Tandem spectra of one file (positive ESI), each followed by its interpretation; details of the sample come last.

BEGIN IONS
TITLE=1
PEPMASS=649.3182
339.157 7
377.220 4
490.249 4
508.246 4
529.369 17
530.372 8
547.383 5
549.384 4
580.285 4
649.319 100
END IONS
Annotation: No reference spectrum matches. Formula: undetermined. Observed at 6.2 min.

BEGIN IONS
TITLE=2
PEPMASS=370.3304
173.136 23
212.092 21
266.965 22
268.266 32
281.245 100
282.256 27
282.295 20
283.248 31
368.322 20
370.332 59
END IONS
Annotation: Best ion formula, uncertain: C22H44NO3+. Much of the strong signal is not assigned to this ion. Observed at 6.0 min.

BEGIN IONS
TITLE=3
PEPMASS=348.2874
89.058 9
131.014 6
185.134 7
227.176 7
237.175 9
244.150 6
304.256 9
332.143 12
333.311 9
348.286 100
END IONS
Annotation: The ion is C20H39NNaO2+. This ion alone may not settle the call. Observed at 7.2 min.

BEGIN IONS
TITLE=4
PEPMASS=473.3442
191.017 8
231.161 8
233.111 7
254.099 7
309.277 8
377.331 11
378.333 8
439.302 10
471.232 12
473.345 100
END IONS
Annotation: The ion is C24H50NaO7+. This ion alone may not settle the call. Observed at 7.0 min.

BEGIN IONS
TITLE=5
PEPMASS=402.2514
89.056 15
107.073 8
133.087 19 C6H13O3+
151.096 17 C6H15O4+
212.089 8
296.296 15
297.297 24
305.268 100 C17H37O4+ (loss of H3NO3S)
306.268 18
327.263 9
END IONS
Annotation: Likely formula C17H36O7S ([M+NH4]+, ion C17H40NO7S+). This scan alone may not settle the call. Confidence 0.80. Observed at 6.0 min.
Ranked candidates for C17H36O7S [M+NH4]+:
  0.34 2-[2-(2-undecoxyethoxy)ethoxy]ethyl hydrogen sulfate, CCCCCCCCCCCOCCOCCOCCOS(=O)(=O)O
  0.66 none of these

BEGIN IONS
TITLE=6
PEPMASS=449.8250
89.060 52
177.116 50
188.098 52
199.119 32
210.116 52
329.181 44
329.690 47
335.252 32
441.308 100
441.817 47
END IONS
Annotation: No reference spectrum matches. Formula: undetermined. Fragments with one fitting formula: 89.060 C4H9O2+. Commonly read as 89.060 (polyethylene glycol unit), though other structures fit. Observed at 8.1 min.

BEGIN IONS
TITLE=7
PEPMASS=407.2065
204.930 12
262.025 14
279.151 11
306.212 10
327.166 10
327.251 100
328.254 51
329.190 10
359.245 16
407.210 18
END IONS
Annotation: The ion is C17H36NaO7S+. This scan alone may not settle the call. Much of the strong signal is not assigned to this ion. Observed at 6.0 min.

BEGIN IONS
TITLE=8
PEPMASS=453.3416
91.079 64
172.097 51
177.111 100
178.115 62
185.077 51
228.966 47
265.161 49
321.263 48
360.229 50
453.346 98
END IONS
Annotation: The ion is C23H49O8+. This ion alone may not settle the call. Much of the strong signal is not assigned to this ion. Observed at 5.8 min.

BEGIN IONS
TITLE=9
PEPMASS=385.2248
89.060 16 C4H9O2+
107.069 8 C4H11O3+
133.088 14
151.098 42
152.099 7
288.259 8
305.269 100 C17H37O4+ (loss of SO3)
306.269 33
349.177 8
373.022 8
END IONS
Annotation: Tentatively 2-[2-(2-undecoxyethoxy)ethoxy]ethyl hydrogen sulfate, CCCCCCCCCCCOCCOCCOCCOS(=O)(=O)O or a related isomer (C17H36O7S, [M+H]+). Likely class: Organic sulfuric acids and derivatives. This scan alone may not settle the call. Confidence 0.57. Observed at 6.1 min.
Ranked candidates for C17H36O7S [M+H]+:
  0.57 2-[2-(2-undecoxyethoxy)ethoxy]ethyl hydrogen sulfate, CCCCCCCCCCCOCCOCCOCCOS(=O)(=O)O
  0.43 none of these

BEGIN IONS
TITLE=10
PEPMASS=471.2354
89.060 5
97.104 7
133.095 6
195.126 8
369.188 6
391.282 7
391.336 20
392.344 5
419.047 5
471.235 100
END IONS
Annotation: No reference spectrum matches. Formula: undetermined. Fragments with one fitting formula: 89.060 C4H9O2+. Commonly read as 89.060 (polyethylene glycol unit), though other structures fit. Observed at 7.3 min.

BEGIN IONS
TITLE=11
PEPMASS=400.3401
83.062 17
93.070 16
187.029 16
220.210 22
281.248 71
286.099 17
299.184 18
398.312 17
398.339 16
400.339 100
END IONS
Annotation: Best ion formula, uncertain: C23H46NO4+. This scan alone may not settle the call. Much of the strong signal is not assigned to this ion. Observed at 5.9 min.

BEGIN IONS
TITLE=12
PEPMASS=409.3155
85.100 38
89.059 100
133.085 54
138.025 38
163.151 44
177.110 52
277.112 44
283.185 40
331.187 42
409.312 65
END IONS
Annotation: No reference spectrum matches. Formula: undetermined. Fragments with one fitting formula: 89.059 C4H9O2+, 85.100 C6H13+. Commonly read as 89.059 (polyethylene glycol unit), though other structures fit. Observed at 5.8 min.

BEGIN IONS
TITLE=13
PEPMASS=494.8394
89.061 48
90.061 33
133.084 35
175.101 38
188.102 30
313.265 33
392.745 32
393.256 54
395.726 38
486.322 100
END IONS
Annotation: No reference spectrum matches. Formula: undetermined. Fragments with one fitting formula: 89.061 C4H9O2+. Commonly read as 89.061 (polyethylene glycol unit), though other structures fit. Observed at 7.1 min.

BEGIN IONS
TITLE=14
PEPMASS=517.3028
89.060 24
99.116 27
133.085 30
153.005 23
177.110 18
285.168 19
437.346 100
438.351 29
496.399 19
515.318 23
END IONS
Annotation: Best ion formula, uncertain: C22H41N6O8+. The call may need more than this one scan. Observed at 6.2 min.

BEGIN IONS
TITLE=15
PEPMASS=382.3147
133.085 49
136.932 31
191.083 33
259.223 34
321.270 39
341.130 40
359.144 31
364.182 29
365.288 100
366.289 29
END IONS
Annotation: The ion is C19H44NO6+. This scan alone may not settle the call. Much of the strong signal is not assigned to this ion. Observed at 5.8 min.

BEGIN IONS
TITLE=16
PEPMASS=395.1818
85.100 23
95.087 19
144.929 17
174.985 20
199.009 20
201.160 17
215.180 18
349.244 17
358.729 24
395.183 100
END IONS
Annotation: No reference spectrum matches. Formula: undetermined. Fragments with one fitting formula: 95.087 C7H11+, 85.100 C6H13+. Observed at 6.7 min.

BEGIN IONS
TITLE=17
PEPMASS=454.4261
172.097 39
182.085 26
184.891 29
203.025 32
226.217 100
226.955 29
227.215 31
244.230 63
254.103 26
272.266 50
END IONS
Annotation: Best ion formula, uncertain: C28H56NO3+. Much of the strong signal is not assigned to this ion. Observed at 9.5 min.

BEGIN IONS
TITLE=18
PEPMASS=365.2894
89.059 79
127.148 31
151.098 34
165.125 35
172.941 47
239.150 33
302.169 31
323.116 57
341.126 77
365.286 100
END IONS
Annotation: Best ion formula, uncertain: C19H41O6+. This ion alone may not settle the call. Much of the strong signal is not assigned to this ion. Observed at 5.8 min.

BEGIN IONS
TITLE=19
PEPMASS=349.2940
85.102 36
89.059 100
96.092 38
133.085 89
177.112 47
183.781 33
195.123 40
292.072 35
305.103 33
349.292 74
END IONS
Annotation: Best ion formula, uncertain: C19H41O5+. This scan alone may not settle the call. Much of the strong signal is not assigned to this ion. Observed at 6.5 min.

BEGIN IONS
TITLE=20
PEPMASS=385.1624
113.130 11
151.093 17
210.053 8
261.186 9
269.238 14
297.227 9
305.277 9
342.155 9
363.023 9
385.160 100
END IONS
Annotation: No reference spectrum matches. Formula: undetermined. Neutral losses: HNCO to 342.155. Observed at 5.9 min.

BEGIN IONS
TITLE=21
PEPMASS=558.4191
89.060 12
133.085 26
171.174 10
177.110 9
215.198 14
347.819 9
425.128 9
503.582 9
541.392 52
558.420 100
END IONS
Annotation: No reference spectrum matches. Formula: undetermined. Neutral losses: NH3 to 541.392. Fragments with one fitting formula: 89.060 C4H9O2+. Commonly read as 89.060 (polyethylene glycol unit), though other structures fit. Observed at 5.8 min.

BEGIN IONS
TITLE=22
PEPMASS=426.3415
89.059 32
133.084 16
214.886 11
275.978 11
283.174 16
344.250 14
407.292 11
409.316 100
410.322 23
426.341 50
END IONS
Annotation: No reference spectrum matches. Formula: undetermined. Neutral losses: NH3 to 409.316. Fragments with one fitting formula: 89.059 C4H9O2+. Commonly read as 89.059 (polyethylene glycol unit), though other structures fit. Observed at 5.8 min.

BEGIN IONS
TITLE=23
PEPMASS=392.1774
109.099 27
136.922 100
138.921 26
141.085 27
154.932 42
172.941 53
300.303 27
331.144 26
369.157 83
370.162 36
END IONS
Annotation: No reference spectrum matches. Formula: undetermined. Observed at 6.5 min.

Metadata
Species: Homo sapiens
Instrument: maXis
This injection: clinical group: healthy; material: skin swab, Face; treatment: personal products before study; time: week 0; method: C18 positive ESI, maXis Q-TOF
Data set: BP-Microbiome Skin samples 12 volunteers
